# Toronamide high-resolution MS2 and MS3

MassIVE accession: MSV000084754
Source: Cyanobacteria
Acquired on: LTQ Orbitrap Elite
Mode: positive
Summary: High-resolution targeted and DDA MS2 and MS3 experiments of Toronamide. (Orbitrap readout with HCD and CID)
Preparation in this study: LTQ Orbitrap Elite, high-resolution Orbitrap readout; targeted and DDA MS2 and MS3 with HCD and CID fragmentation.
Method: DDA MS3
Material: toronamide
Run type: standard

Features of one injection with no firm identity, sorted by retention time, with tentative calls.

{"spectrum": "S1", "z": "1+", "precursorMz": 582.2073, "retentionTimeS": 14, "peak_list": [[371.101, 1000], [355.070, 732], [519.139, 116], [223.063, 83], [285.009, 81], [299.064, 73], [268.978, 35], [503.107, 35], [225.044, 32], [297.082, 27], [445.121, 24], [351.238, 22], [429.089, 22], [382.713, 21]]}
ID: Reads as siloxane background ion.

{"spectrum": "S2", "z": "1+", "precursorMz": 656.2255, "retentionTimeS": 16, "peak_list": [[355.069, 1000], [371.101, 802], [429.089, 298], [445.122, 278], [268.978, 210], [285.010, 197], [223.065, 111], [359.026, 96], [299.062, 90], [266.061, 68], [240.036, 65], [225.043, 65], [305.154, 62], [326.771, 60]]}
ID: Reads as siloxane background ion.

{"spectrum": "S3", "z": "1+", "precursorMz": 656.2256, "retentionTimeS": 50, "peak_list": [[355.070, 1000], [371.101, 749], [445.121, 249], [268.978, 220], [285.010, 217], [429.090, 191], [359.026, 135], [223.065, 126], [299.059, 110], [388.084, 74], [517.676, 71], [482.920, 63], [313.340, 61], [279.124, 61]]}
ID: Reads as siloxane background ion.

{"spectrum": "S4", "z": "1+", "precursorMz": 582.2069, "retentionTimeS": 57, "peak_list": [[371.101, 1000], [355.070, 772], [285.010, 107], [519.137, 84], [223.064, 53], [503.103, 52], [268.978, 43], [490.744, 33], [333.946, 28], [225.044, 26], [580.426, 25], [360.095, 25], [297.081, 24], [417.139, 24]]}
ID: Reads as siloxane background ion.

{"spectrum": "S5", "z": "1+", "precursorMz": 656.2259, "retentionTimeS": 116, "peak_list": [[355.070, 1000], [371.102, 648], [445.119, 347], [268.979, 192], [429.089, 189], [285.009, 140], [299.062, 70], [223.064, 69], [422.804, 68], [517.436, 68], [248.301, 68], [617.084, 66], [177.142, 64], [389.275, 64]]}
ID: Reads as siloxane background ion.

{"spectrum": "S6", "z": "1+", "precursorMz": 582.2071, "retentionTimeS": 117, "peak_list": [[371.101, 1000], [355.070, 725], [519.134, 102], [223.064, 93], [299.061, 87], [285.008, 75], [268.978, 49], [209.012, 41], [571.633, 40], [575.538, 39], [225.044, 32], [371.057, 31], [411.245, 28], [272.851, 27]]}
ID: Reads as siloxane background ion.

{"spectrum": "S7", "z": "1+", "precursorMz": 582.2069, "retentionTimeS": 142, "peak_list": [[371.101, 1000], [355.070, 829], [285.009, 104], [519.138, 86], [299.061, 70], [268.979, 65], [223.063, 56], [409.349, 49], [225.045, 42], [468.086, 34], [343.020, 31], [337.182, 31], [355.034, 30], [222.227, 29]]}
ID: Reads as siloxane background ion.

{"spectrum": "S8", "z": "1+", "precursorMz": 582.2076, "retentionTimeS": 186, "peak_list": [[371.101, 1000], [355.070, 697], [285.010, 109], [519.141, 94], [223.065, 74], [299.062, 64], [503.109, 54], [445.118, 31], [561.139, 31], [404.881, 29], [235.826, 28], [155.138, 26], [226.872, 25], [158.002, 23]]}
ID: Reads as siloxane background ion.

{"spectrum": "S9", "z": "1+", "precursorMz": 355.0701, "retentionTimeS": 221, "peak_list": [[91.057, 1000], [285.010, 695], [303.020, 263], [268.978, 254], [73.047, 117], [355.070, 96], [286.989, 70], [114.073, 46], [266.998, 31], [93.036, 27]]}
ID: Reads as siloxane background ion.

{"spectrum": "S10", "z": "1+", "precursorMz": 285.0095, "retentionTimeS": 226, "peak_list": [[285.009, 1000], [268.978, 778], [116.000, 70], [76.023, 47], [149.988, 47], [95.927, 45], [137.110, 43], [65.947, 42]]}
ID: Candidate ion formulas, none certain: C11H10ClN2O3S+, score 0.08. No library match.

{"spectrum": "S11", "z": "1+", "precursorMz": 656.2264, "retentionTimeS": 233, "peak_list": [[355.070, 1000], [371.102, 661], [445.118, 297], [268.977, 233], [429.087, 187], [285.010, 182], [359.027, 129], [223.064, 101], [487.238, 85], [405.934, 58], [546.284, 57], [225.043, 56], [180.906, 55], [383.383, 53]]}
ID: Reads as siloxane background ion.

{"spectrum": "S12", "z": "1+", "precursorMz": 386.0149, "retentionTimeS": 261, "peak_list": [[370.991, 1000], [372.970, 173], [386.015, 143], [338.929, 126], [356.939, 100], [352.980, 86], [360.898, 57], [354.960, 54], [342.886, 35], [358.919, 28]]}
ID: Reads as inorganic or metal-containing ion.

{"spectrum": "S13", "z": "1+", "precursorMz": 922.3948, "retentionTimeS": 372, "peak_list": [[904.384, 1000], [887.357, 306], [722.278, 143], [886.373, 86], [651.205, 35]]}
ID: Losses from the precursor: H2O to 904.384, H2O + NH3 to 887.357. No confident formula. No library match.

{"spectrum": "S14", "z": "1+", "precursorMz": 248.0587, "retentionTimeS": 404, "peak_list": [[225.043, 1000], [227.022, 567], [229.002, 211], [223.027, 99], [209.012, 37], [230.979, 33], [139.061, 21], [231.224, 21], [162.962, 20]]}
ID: Reads as siloxane background ion.

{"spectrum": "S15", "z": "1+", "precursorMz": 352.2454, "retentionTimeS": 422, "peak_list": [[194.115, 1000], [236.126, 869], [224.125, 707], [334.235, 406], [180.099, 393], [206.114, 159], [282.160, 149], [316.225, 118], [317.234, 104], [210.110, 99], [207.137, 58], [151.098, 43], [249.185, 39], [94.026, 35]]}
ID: Likely formula C18H35NO4 ([M+Na]+, ion C18H35NNaO4+).
Peak assignments: 180.099 C8H15NNaO2+ loss of C10H20O2 | 194.115 C9H17NNaO2+ loss of C9H18O2 | 206.114 C10H17NNaO2+ loss of C8H18O2 | 210.110 C9H17NNaO3+ loss of C9H18O | 224.125 C10H19NNaO3+ loss of C8H16O | 236.126 C11H19NNaO3+ loss of C7H16O | 334.235 C18H33NNaO3+ loss of H2O

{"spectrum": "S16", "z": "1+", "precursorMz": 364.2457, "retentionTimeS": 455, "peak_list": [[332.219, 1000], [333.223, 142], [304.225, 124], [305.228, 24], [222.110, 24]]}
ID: Best ion formula, uncertain: C19H35NNaO4+.
Peak assignments: 304.225 C17H31NNaO2+ loss of C2H4O2 | 332.219 C18H31NNaO3+ loss of CH4O

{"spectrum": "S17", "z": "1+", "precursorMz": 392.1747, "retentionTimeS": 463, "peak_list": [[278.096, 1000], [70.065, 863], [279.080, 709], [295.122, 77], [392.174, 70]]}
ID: Fragments with one fitting formula: 70.065 C4H8N+. No confident formula. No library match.

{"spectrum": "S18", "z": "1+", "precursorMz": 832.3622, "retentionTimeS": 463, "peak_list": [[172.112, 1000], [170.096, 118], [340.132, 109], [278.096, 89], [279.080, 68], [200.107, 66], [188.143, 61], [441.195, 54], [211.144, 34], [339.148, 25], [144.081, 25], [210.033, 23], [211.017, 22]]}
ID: Fragments with one fitting formula: 172.112 C12H14N+, 170.096 C12H12N+. No confident formula. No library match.

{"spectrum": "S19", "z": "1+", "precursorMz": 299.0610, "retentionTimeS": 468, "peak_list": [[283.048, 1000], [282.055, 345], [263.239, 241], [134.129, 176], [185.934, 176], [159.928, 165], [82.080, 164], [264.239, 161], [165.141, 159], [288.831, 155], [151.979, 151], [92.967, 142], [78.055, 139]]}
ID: Fragments with one fitting formula: 78.055 C2H8NO2+. No confident formula. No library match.

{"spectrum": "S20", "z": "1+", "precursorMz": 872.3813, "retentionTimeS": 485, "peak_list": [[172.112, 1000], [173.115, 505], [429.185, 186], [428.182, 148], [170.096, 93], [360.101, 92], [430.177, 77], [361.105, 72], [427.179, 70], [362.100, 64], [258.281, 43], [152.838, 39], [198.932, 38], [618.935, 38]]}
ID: Fragments with one fitting formula: 172.112 C12H14N+, 170.096 C12H12N+. No confident formula. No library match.

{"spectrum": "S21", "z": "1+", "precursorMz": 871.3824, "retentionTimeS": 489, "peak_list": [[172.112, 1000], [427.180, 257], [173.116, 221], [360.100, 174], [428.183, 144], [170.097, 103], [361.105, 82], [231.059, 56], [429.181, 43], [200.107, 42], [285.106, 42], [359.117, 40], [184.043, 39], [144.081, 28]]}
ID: Fragments with one fitting formula: 172.112 C12H14N+, 170.097 C12H12N+. No confident formula. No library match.

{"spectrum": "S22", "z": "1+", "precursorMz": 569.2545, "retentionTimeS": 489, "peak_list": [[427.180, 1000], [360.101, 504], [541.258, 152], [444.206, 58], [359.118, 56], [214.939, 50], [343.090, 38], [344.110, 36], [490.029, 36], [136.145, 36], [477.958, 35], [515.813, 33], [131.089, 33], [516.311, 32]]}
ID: Losses from the precursor: CO to 541.258. Candidate ion formulas, none certain: C36H33N4O3+, score 0.08. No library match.

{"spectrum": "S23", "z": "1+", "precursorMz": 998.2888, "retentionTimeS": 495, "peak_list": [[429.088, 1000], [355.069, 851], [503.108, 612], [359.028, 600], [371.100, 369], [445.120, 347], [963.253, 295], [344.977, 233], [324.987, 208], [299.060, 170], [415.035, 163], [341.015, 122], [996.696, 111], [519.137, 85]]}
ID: Reads as siloxane background ion. A better scan would help confirm this.

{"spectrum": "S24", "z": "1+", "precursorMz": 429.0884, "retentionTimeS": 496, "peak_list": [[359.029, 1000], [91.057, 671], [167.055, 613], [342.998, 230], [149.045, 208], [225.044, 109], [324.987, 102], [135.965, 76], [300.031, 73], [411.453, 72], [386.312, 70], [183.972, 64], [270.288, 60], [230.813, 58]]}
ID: Reads as siloxane background ion.

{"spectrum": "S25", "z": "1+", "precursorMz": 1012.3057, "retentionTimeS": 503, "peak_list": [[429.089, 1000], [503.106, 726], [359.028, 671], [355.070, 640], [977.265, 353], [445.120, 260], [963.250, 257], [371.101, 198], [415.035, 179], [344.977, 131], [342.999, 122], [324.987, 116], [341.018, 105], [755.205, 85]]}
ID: Reads as siloxane background ion.

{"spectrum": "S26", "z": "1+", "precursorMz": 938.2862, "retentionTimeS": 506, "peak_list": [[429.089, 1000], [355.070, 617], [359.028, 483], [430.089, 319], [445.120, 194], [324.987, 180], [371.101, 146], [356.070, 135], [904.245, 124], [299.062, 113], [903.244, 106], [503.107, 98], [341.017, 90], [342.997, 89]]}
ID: Reads as siloxane background ion.

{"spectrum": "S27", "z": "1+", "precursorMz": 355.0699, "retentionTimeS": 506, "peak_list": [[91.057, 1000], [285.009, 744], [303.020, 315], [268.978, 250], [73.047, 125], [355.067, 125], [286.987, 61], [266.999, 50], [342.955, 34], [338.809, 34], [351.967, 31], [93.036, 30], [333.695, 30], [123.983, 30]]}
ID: Reads as siloxane background ion.

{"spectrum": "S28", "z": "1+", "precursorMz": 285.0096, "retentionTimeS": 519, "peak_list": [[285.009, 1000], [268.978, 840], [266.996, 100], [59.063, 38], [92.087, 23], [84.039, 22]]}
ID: Candidate ion formulas, none certain: C11H10ClN2O3S+, score 0.25. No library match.

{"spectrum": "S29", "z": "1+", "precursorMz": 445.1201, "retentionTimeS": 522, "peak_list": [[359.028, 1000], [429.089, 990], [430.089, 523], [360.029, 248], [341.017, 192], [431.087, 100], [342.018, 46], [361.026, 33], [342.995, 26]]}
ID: Reads as siloxane background ion.
